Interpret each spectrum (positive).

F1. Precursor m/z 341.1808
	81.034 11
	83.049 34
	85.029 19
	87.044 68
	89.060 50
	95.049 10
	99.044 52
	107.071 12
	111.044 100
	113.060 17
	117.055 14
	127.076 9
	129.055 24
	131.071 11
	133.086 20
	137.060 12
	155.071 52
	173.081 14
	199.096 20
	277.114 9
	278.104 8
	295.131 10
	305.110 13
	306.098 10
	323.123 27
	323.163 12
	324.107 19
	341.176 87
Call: Formula candidates: C14H29O9+ (score 0.77, explains 79%). Top candidate: [M+H]+ of C14H28O9. Assuming C14H29O9+: assigned ions: 173.081 C8H13O4+, 155.071 C8H11O3+, 137.060 C8H9O2+, 133.086 C6H13O3+, 131.071 C6H11O3+, 129.055 C6H9O3+, 127.076 C7H11O2+, 117.055 C5H9O3+, 113.060 C6H9O2+, 111.044 C6H7O2+, 107.071 C4H11O3+, 99.044 C5H7O2+, 95.049 C6H7O+, 89.060 C4H9O2+, 87.044 C4H7O2+, 85.029 C4H5O2+, 83.049 C5H7O+, 81.034 C5H5O+. It comes off at 2.3 min.

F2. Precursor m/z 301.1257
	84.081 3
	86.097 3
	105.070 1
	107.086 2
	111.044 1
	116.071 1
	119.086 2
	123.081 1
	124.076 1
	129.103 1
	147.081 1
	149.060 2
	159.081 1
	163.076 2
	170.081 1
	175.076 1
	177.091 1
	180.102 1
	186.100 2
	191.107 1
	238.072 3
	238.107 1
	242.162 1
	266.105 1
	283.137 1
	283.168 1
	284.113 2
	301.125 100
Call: Fragments with one fitting formula: 170.081 C8H12NO3+, 129.103 C6H13N2O+, 124.076 C7H10NO+, 123.081 C8H11O+, 119.086 C9H11+, 116.071 C5H10NO2+, 111.044 C6H7O2+, 107.086 C8H11+, 105.070 C8H9+, 86.097 C5H12N+, 84.081 C5H10N+. It comes off at 2.3 min.

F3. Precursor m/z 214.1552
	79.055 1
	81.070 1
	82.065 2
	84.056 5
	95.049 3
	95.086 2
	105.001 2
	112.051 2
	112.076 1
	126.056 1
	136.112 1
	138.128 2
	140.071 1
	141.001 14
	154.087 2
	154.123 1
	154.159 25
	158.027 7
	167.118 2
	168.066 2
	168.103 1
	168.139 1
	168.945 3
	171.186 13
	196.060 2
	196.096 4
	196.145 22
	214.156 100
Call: Ion formula probably C10H20N3O2+. It comes off at 2.4 min.

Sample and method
Source given for the study: environmental samples
Instrument: Q Exactive
Material: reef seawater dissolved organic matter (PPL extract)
Setting: coral reef, Moorea
Extract: solid-phase extraction (PPL)
Data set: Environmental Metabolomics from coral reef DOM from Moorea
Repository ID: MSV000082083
